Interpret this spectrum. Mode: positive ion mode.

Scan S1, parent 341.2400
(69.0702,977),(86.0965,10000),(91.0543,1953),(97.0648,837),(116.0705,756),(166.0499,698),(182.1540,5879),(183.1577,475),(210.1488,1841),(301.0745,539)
Low-mass fragments fit 116.0705 C5H10NO2+, 97.0648 C6H9O+, 91.0543 C7H7+, 86.0965 C5H12N+, 69.0702 C5H9+. Possible markers: 91.0543 (benzyl or tropylium), 86.0965 (leucine or isoleucine immonium). RT 202 s.

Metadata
Source given for the study: environmental samples
Instrument: Q Exactive
Preparation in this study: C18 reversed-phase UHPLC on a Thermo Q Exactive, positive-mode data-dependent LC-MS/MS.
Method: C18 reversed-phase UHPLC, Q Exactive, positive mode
Project: EMP 500 Metabolomics
Tags: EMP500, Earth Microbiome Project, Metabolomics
